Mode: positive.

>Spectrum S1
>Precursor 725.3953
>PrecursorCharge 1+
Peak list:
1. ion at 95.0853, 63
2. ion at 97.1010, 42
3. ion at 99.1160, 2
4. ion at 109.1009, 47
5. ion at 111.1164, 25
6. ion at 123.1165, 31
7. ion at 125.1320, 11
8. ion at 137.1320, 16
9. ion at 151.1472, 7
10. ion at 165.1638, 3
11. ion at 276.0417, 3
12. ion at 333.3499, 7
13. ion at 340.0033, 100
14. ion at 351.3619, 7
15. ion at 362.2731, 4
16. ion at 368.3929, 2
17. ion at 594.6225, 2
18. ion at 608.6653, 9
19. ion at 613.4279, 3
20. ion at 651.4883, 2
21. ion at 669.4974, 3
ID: Low-mass fragments fit 137.1320 C10H17+, 125.1320 C9H17+, 123.1165 C9H15+, 111.1164 C8H15+, 109.1009 C8H13+, 97.1010 C7H13+, 95.0853 C7H11+. Formula: undetermined. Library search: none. Retention 62.5 min.

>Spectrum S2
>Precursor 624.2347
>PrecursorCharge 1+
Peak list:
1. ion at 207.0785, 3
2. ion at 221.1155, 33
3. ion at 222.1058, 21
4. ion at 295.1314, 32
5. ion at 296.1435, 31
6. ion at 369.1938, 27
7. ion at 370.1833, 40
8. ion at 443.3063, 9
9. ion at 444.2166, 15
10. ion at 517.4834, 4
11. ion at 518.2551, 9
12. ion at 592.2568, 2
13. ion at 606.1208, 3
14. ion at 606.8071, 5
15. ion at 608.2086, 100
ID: Reads as siloxane background ion. This scan alone may not settle the call. Retention 62.0 min.

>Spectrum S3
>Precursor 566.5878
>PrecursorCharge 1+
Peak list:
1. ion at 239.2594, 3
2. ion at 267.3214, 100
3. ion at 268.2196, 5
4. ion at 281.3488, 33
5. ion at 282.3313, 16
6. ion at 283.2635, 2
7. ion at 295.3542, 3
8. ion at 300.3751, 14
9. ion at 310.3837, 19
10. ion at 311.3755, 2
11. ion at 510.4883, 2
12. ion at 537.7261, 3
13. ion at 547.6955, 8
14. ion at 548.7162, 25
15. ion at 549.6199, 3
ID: Ion formula probably C37H76NO2+. Retention 62.1 min.

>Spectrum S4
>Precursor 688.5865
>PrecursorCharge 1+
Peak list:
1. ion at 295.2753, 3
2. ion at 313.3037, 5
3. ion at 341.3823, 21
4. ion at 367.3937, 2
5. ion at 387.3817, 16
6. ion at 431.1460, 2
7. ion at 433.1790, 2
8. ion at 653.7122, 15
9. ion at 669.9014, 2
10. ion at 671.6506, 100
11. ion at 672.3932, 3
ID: Ion formula C43H78NO5+; adduct and structure open. This scan alone may not settle the call. Some main peaks are unassigned, so the spectrum may be mixed. Retention 62.6 min.

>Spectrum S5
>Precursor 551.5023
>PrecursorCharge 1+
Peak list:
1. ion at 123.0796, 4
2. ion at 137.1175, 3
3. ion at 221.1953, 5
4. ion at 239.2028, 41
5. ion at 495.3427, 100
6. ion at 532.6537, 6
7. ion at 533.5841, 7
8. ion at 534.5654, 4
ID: Ion formula C35H67O4+; adduct and structure open. This scan alone may not settle the call. Retention 61.6 min.

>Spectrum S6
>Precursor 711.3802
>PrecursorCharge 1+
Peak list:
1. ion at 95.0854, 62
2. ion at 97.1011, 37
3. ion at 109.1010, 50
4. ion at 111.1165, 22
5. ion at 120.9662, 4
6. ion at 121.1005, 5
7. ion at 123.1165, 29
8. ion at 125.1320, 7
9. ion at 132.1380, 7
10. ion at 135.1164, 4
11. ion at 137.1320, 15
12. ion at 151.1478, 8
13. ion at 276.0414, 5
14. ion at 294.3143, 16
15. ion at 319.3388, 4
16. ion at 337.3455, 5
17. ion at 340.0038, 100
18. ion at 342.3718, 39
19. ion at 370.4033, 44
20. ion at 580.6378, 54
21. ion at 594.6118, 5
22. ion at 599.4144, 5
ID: Low-mass fragments fit 151.1478 C11H19+, 137.1320 C10H17+, 132.1380 C7H18NO+, 125.1320 C9H17+, 123.1165 C9H15+, 121.1005 C9H13+, 111.1165 C8H15+, 109.1010 C8H13+, 97.1011 C7H13+, 95.0854 C7H11+. Formula: undetermined. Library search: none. Retention 61.6 min.

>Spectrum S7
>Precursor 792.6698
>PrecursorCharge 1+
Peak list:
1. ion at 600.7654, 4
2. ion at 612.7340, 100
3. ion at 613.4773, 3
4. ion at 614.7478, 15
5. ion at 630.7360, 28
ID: Ion formula C48H90NO7+; adduct and structure open. This scan alone may not settle the call. Some main peaks are unassigned, so the spectrum may be mixed. Retention 62.0 min.

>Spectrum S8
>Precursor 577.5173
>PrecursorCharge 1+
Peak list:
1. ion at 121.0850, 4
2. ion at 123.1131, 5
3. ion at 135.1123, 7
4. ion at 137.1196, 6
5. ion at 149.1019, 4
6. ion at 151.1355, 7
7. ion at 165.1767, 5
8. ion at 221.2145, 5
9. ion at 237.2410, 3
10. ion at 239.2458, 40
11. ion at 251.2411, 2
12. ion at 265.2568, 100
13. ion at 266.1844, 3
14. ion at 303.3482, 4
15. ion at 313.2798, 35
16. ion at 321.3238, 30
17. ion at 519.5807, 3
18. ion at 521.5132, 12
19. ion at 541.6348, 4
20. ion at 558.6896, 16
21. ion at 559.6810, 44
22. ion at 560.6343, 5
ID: Ion formula probably C37H69O4+. Retention 61.9 min.

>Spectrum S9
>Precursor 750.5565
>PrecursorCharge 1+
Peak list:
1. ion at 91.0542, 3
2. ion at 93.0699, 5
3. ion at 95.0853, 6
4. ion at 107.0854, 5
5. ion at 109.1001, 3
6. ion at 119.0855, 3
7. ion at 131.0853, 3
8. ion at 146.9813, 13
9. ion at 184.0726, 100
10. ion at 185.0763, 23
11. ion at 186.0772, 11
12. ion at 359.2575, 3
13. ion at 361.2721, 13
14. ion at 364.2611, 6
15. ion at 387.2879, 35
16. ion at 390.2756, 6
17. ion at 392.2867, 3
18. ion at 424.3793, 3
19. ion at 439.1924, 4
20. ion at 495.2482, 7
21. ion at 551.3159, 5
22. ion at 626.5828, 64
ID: Low-mass fragments fit 95.0853 C7H11+, 93.0699 C7H9+. Formula: undetermined. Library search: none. Retention 61.7 min.

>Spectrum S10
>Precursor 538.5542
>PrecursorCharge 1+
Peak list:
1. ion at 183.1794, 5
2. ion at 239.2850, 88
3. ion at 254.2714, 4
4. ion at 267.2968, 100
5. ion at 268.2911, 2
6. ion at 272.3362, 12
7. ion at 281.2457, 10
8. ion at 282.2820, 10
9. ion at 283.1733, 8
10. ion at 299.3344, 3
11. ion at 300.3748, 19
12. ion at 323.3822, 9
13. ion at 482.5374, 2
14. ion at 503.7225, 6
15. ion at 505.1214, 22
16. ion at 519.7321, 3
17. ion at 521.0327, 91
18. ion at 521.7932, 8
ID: Ion formula probably C35H72NO2+. Some main peaks are unassigned, so the spectrum may be mixed. Retention 61.3 min.

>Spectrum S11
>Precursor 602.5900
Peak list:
1. ion at 224.2364, 10 C15H30N+
2. ion at 236.2364, 100 C16H30N+
3. ion at 250.2521, 5 C17H32N+
4. ion at 252.2678, 10 C17H34N+
5. ion at 254.2470, 19 C16H32NO+
6. ion at 264.2679, 67 C18H34N+
7. ion at 282.2784, 12 C18H36NO+
8. ion at 572.5743, 3
9. ion at 584.5748, 7 C40H74NO+
10. ion at 602.5829, 14 C40H76NO2+ precursor
ID: Likely formula C40H77NO3 ([M+H-H2O]+, ion C40H76NO2+). Class: Sphingolipids. Retention 62.5 min.

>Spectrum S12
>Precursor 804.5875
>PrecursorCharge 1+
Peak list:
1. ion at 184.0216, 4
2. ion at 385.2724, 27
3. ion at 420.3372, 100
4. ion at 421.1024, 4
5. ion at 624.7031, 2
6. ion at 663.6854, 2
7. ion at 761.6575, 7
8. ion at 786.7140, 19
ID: Ion formula C47H83NO7P+; adduct and structure open. Class: Glycerophospholipids. This scan alone may not settle the call. Retention 61.6 min.

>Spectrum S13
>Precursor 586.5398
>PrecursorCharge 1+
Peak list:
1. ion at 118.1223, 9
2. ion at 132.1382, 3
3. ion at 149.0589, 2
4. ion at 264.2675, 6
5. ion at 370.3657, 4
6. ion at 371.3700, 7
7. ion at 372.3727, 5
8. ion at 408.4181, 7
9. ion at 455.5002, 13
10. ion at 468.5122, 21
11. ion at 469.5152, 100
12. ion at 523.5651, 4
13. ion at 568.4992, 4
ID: Ion formula probably C35H72NO5+. This scan alone may not settle the call. Retention 61.6 min.

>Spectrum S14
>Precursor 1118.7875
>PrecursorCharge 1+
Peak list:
1. ion at 129.8824, 3
2. ion at 181.9073, 3
3. ion at 200.1654, 3
4. ion at 252.2678, 16 C17H34N+
5. ion at 264.2678, 100 C18H34N+
6. ion at 282.2779, 11 C18H36NO+
7. ion at 326.2298, 3
8. ion at 334.7917, 3
9. ion at 496.7676, 3
10. ion at 616.6357, 5 C42H82NO+
11. ion at 721.6747, 3
12. ion at 754.4868, 3
13. ion at 1017.3015, 3
ID: Tentatively CCCCCCCCCCCCCC=CC(O)C(COC1OC(CO)C(OC2OC(CO)C(OC3OC(CO)C(O)C(O)C3O)C(O)C2O)C(O)C1O)NC(=O)CCCCCCCCCCCCCCCCCCCCCCC or a related isomer (C60H113NO18, [M+H-H2O]+). Class: Sphingolipids. Retention 62.2 min.
Chance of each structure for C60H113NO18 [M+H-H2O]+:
  CCCCCCCCCCCCCC=CC(O)C(COC1OC(CO)C(OC2OC(CO)C(OC3OC(CO)C(O)C(O)C3O)C(O)C2O)C(O)C1O)NC(=O)CCCCCCCCCCCCCCCCCCCCCCC: 0.13
  CCCCCCCCCCCCCC=CC(O)C(COC1OC(CO)C(O)C(OC2OC(CO)C(O)C(O)C2O)C1OC1OC(CO)C(O)C(O)C1O)NC(=O)CCCCCCCCCCCCCCCCCCCCCCC: 0.07
  CCCCCCCCCCCCCC=CC(O)C(COC1OC(COC2OC(CO)C(OC3OC(CO)C(O)C(O)C3O)C(O)C2O)C(O)C(O)C1O)NC(=O)CCCCCCCCCCCCCCCCCCCCCCC: 0.06
  iGb3Cer d18:1/24:0, CCCCCCCCCCCCCC=CC(O)C(COC1OC(CO)C(OC2OC(CO)C(O)C(OC3OC(CO)C(O)C(O)C3O)C2O)C(O)C1O)NC(=O)CCCCCCCCCCCCCCCCCCCCCCC: 0.06
  something else: 0.68

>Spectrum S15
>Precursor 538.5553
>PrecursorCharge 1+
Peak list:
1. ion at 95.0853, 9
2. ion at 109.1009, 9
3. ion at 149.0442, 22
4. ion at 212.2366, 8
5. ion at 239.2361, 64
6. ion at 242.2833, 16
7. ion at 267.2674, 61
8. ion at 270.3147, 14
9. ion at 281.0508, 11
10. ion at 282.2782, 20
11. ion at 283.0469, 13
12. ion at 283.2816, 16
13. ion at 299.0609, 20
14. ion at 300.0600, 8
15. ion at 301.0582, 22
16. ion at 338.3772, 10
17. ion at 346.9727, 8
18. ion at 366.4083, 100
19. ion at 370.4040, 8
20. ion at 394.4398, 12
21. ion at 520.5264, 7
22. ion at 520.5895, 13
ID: Low-mass fragments fit 109.1009 C8H13+, 95.0853 C7H11+. Formula: undetermined. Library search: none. Retention 62.4 min.

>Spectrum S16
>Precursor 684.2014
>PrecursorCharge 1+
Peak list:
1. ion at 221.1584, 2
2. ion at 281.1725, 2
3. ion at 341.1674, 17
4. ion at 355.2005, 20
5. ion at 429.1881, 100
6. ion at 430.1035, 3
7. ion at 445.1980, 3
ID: Reads as siloxane background ion. This scan alone may not settle the call. Retention 61.5 min.

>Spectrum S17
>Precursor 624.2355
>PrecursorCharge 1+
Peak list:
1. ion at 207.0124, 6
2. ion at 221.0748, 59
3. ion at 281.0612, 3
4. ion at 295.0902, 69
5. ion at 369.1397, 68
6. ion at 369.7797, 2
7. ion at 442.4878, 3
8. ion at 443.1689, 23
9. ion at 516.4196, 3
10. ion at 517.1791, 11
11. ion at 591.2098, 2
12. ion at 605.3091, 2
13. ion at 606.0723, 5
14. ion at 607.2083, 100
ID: Reads as siloxane background ion. This scan alone may not settle the call. Retention 62.1 min.

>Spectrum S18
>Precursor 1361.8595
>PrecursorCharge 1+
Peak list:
1. ion at 226.0677, 3
2. ion at 388.1201, 10 C14H23NNaO10+
3. ion at 730.2354, 3
4. ion at 834.6761, 3
5. ion at 996.7296, 100
6. ion at 997.7326, 26
7. ion at 1158.7809, 26 C60H113NNaO18+
8. ion at 1159.7821, 8
9. ion at 1361.8607, 97 C68H126N2NaO23+ precursor
ID: Likely formula C68H126N2O23 ([M+Na]+, ion C68H126N2NaO23+). Retention 61.4 min.
Chance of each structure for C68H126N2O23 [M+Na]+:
  Gb4Cer d18:1/24:0, CCCCCCCCCCCCCC=CC(O)C(COC1OC(CO)C(OC2OC(CO)C(OC3OC(CO)C(O)C(OC4OC(CO)C(O)C(O)C4NC(C)=O)C3O)C(O)C2O)C(O)C1O)NC(=O)CCCCCCCCCCCCCCCCCCCCCCC: 0.12
  something else: 0.88

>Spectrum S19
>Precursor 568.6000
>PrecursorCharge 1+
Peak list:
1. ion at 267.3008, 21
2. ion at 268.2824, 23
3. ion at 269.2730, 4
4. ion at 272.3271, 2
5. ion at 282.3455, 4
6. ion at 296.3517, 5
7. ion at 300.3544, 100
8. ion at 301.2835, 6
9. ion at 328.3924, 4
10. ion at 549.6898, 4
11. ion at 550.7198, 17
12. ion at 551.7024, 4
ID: Ion formula probably C37H78NO2+. This scan alone may not settle the call. Retention 62.0 min.

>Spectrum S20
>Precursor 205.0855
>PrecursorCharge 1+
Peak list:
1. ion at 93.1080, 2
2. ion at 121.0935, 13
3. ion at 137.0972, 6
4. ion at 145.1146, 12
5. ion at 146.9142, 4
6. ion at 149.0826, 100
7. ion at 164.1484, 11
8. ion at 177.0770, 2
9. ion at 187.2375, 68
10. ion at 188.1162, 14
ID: Ion formula C12H13O3+; adduct and structure open. This scan alone may not settle the call. Some main peaks are unassigned, so the spectrum may be mixed. Retention 62.6 min.

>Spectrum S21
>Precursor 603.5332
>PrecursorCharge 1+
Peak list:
1. ion at 93.0697, 8 C7H9+
2. ion at 95.0854, 47 C7H11+
3. ion at 97.1010, 28 C7H13+
4. ion at 107.0853, 10 C8H11+
5. ion at 109.1010, 36 C8H13+
6. ion at 111.1166, 14 C8H15+
7. ion at 121.1009, 32 C9H13+
8. ion at 123.1165, 16 C9H15+
9. ion at 135.1164, 33 C10H15+
10. ion at 149.1319, 16 C11H17+
11. ion at 151.1477, 7 C11H19+
12. ion at 224.2363, 8
13. ion at 236.2364, 58
14. ion at 237.2398, 33
15. ion at 247.2411, 16 C18H31+
16. ion at 252.2678, 12
17. ion at 254.2470, 14
18. ion at 264.2679, 63
19. ion at 265.2694, 44
20. ion at 282.2783, 14
21. ion at 283.2815, 8
22. ion at 603.5319, 100 C39H71O4+ precursor
ID: Ion formula C39H71O4+; adduct and structure open. Class: Glycerolipids. Retention 62.4 min.

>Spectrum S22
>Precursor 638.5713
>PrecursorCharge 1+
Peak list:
1. ion at 283.2856, 85
2. ion at 311.2960, 100 C20H39O2+
3. ion at 311.9461, 4
4. ion at 339.3060, 49 C25H39+
5. ion at 356.4056, 5
6. ion at 424.4688, 2
7. ion at 580.6580, 2
8. ion at 603.0112, 3
9. ion at 603.6555, 28
10. ion at 619.7341, 5
11. ion at 620.7350, 27
12. ion at 621.6481, 31
ID: Ion formula C39H76NO5+; adduct and structure open. This scan alone may not settle the call. Retention 62.2 min.

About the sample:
Organism: Homo sapiens
Acquired on: LTQ Orbitrap Velos
This injection: material: primary lung fibroblasts; time: 12 h; method: lipidomics LC-MS/MS, HSST3 column, positive mode; treatment: icMERS-CoV infection
Study: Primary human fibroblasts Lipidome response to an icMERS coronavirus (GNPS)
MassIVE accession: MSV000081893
